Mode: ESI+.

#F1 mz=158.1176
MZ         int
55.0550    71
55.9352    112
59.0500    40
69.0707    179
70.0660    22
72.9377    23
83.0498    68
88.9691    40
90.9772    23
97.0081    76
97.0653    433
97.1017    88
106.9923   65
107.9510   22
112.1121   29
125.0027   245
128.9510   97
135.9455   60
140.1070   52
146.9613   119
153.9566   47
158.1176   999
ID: Ion C8H16NO2+, likely [M+H]+ of C8H15NO2; structure open. This scan alone may not settle the call. (p = 0.78). tR 117 s.
Assigned peaks: 55.0550 = C4H7+; 59.0500 = C3H7O+ loss of C5H9NO; 69.0707 = C5H9+ loss of C3H7NO2; 70.0660 = C4H8N+ loss of C4H8O2; 83.0498 = C5H7O+ loss of C3H9NO; 97.0653 = C6H9O+ loss of C2H7NO; 97.1017 = C7H13+ loss of CH3NO2; 112.1121 = C7H14N+ loss of CH2O2; 140.1070 = C8H14NO+ loss of H2O; 158.1176 = C8H16NO2+ precursor

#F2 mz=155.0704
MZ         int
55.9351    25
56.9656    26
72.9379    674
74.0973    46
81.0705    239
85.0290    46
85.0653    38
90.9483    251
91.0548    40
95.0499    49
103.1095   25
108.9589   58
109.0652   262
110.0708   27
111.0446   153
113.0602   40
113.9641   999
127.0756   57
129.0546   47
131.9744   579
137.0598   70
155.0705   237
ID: Ion formula C8H11O3+; adduct and structure open. Some main peaks are unassigned, so the spectrum may be mixed. tR 123 s.

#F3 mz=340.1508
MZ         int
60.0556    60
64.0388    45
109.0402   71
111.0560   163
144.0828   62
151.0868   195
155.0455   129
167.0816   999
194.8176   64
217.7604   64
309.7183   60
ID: Low-mass fragments fit 167.0816 C8H11N2O2+, 155.0455 C6H7N2O3+, 151.0868 C8H11N2O+, 111.0560 C5H7N2O+, 109.0402 C5H5N2O+. Candidate ion formulas, none certain: C15H22N3O6+ (score 0.11, explains 69%). tR 141 s.

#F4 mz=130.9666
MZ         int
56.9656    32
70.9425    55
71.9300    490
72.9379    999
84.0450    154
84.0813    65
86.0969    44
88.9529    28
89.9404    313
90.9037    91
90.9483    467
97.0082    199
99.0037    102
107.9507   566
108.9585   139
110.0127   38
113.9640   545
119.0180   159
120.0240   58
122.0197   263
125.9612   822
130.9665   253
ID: Likely inorganic or metal-containing ion. (p = 0.80). tR 110 s.

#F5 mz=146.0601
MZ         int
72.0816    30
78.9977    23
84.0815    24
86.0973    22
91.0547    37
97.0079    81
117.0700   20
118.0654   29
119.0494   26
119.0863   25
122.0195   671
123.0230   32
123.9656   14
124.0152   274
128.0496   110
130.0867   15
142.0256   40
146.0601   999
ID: Ion formula C9H8NO+; adduct and structure open. tR 134 s.

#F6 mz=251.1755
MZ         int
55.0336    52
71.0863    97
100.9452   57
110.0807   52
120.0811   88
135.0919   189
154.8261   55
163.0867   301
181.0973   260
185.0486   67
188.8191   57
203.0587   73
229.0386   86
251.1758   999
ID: Ion C14H23N2O2+, likely [M+H]+ of C14H22N2O2; structure open. (p = 0.80). tR 126 s.
Assigned peaks: 71.0863 = C5H11+; 120.0811 = C8H10N+; 135.0919 = C8H11N2+; 163.0867 = C9H11N2O+ loss of C5H12O; 181.0973 = C9H13N2O2+ loss of C5H10; 251.1758 = C14H23N2O2+ precursor

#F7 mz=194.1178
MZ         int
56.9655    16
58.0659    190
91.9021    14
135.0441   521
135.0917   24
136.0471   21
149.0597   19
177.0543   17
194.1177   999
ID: Ion formula probably C11H16NO2+. (p = 0.66). tR 131 s.
Ranked candidates for C11H16NO2 [M]+: (3-carboxyphenyl)methyl-trimethylazanium, C[N+](C)(C)Cc1cccc(C(=O)O)c1: 0.47; (4-carboxyphenyl)methyl-trimethylazanium, C[N+](C)(C)Cc1ccc(C(=O)O)cc1: 0.05; something else: 0.48
Assigned peaks: 58.0659 = C3H8N+; 135.0441 = C8H7O2+ loss of C3H9N; 194.1177 = C11H16NO2+ precursor

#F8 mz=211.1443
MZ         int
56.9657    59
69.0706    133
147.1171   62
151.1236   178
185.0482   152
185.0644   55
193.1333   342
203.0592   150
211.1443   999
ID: Ion C11H19N2O2+, likely [M+H]+ of C11H18N2O2; structure open. (p = 0.88). tR 137 s.
Assigned peaks: 69.0706 = C5H9+; 151.1236 = C9H15N2+ loss of C2H4O2; 193.1333 = C11H17N2O+ loss of H2O; 211.1443 = C11H19N2O2+ precursor

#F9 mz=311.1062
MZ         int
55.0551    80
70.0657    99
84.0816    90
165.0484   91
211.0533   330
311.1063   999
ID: Ion formula probably C14H19N2O4S+. (p = 0.59). tR 126 s.
Assigned peaks: 55.0551 = C4H7+; 70.0657 = C4H8N+; 84.0816 = C5H10N+; 165.0484 = C8H9N2S+; 211.0533 = C9H11N2O2S+; 311.1063 = C14H19N2O4S+ precursor

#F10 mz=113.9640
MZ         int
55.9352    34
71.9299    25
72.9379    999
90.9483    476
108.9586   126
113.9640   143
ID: Likely iron adduct ion: FeC2H4NO+. (p = 0.97). tR 140 s.

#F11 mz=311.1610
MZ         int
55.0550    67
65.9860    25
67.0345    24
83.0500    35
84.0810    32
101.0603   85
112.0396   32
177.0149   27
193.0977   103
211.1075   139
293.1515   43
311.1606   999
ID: Ion formula probably C15H23N2O5+. (p = 0.68). tR 135 s.
Ranked candidates for C15H22N2O5 [M+H]+: 5-[[3-(4-carboxybutoxy)-2-pyridinyl]amino]pentanoic acid, O=C(O)CCCCNc1ncccc1OCCCCC(=O)O: 0.31; O=C(O)CCCCN(CCCCC(=O)O)c1ncccc1O (in silico): 0.03; something else: 0.66
Assigned peaks: 55.0550 = C4H7+; 83.0500 = C5H7O+; 84.0810 = C5H10N+; 101.0603 = C5H9O2+; 112.0396 = C5H6NO2+; 193.0977 = C10H13N2O2+; 211.1075 = C10H15N2O3+; 311.1606 = C15H23N2O5+ precursor

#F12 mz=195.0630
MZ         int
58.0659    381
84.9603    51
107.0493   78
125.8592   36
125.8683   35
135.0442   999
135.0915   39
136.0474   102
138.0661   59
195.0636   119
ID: Ion formula probably C8H12NaO4+. This ion alone may not settle the call. (p = 0.73). tR 124 s.
Assigned peaks: 107.0493 = C7H7O+ loss of CH5NaO3; 135.0442 = C8H7O2+ loss of H5NaO2; 195.0636 = C8H12NaO4+ precursor

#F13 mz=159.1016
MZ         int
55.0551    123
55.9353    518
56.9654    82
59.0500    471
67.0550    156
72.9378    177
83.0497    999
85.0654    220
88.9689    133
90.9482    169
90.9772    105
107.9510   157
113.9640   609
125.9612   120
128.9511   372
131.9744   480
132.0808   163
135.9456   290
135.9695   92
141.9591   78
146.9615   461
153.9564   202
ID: Ion formula probably C8H15O3+. Some main peaks are unassigned, so the spectrum may be mixed. tR 111 s.

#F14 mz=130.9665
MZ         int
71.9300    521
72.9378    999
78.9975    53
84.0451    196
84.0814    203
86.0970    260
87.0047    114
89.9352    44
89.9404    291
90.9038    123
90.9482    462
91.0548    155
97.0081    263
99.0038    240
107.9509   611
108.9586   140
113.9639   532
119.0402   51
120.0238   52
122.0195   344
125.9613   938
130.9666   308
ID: Likely iron adduct ion: FeC2H5NO2+. (p = 0.97). tR 140 s.

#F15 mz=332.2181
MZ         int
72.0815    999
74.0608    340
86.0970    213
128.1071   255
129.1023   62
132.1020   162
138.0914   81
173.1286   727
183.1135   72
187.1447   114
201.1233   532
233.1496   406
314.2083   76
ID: Ion C15H30N3O5+, likely [M+H]+ of C15H29N3O5; structure open. Class: Polypeptides. (p = 1.00). tR 141 s.
Ranked candidates for C15H29N3O5 [M+H]+: Val-Thr-Leu, CC(C)CC(NC(=O)C(NC(=O)C(N)C(C)C)C(C)O)C(=O)O: 0.16; Val-Thr-Ile, CCC(C)C(NC(=O)C(NC(=O)C(N)C(C)C)C(C)O)C(=O)O: 0.06; something else: 0.78
Assigned peaks: 72.0815 = C4H10N+; 74.0608 = C3H8NO+; 86.0970 = C5H12N+; 128.1071 = C7H14NO+; 129.1023 = C6H13N2O+; 132.1020 = C6H14NO2+; 138.0914 = C8H12NO+; 173.1286 = C8H17N2O2+; 183.1135 = C9H15N2O2+; 187.1447 = C9H19N2O2+; 201.1233 = C9H17N2O3+; 233.1496 = C10H21N2O4+ loss of C5H9NO; 314.2083 = C15H28N3O4+ loss of H2O

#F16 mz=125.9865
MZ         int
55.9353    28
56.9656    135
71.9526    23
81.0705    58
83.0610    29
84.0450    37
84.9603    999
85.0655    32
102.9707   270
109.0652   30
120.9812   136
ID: Likely calcium adduct ion: CaC3H4NO2+. (p = 0.65). tR 127 s.

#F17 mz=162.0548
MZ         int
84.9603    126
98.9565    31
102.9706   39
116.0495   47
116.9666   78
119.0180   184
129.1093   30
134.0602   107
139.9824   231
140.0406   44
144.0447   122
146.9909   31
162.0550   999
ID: Ion formula probably C9H8NO2+. tR 115 s.

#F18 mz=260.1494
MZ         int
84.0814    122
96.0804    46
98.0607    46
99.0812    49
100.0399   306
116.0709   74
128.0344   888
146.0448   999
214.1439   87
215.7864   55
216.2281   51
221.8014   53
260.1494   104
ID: Ion C12H22NO5+, likely [M+H]+ of C12H21NO5; structure open. Class: Carboxylic acids and derivatives. (p = 0.89). tR 119 s.
Assigned peaks: 84.0814 = C5H10N+; 96.0804 = C6H10N+; 98.0607 = C5H8NO+; 99.0812 = C6H11O+; 100.0399 = C4H6NO2+; 116.0709 = C5H10NO2+; 128.0344 = C5H6NO3+; 146.0448 = C5H8NO4+; 214.1439 = C11H20NO3+ loss of CH2O2; 260.1494 = C12H22NO5+ precursor

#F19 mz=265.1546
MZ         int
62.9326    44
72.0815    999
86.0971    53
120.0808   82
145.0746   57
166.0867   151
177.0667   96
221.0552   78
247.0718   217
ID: Tentatively Valylphenylalanine, CC(C)C(N)C(=O)NC(Cc1ccccc1)C(=O)O or a related isomer (C14H20N2O3, [M+H]+). Class: Carboxylic acids and derivatives. (p = 0.51). tR 117 s.
Ranked candidates for C14H20N2O3 [M+H]+: Valylphenylalanine, CC(C)C(N)C(=O)NC(Cc1ccccc1)C(=O)O: 0.51; something else: 0.49
Assigned peaks: 72.0815 = C4H10N+; 86.0971 = C5H12N+; 120.0808 = C8H10N+; 166.0867 = C9H12NO2+ loss of C5H9NO; 177.0667 = C9H9N2O2+ loss of C5H12O

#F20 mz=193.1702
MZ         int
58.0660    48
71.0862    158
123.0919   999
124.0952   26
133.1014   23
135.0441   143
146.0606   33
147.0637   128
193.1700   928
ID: Ion formula probably C12H21N2+. (p = 0.88). tR 136 s.
Assigned peaks: 58.0660 = C3H8N+; 71.0862 = C5H11+; 123.0919 = C7H11N2+ loss of C5H10; 193.1700 = C12H21N2+ precursor

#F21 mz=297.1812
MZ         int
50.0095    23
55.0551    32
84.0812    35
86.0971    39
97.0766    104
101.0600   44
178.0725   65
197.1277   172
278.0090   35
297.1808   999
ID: Ion formula probably C15H25N2O4+. This scan alone may not settle the call. tR 120 s.

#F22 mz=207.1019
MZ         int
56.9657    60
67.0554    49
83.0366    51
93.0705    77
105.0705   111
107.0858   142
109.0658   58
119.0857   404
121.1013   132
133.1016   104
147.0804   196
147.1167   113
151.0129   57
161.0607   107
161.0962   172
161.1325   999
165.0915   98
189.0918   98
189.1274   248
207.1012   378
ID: Ion formula C12H15O3+; adduct and structure open. (p = 0.99). tR 139 s.
Assigned peaks: 67.0554 = C5H7+; 93.0705 = C7H9+; 105.0705 = C8H9+; 107.0858 = C8H11+; 109.0658 = C7H9O+ loss of C5H6O2; 119.0857 = C9H11+ loss of C3H4O3; 121.1013 = C9H13+ loss of C3H2O3; 133.1016 = C10H13+ loss of C2H2O3; 147.0804 = C10H11O+ loss of C2H4O2; 161.0607 = C10H9O2+ loss of C2H6O; 161.0962 = C11H13O+ loss of CH2O2; 165.0915 = C10H13O2+ loss of C2H2O; 189.0918 = C12H13O2+ loss of H2O; 207.1012 = C12H15O3+ precursor

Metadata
Species: Rattus norvegicus
MS platform: Q Exactive
Sleep: sleep deprivation
Material: feces
Treatment: control diet
Latitude and longitude as deposited: 42.06 N, 87.67 W
Method: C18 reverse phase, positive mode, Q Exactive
Strain: Sprague Dawley
Time: time point 3
Extract: methanol-water methanol-water (1:1)
Dataset: ONR Primary - Stool and Plasma
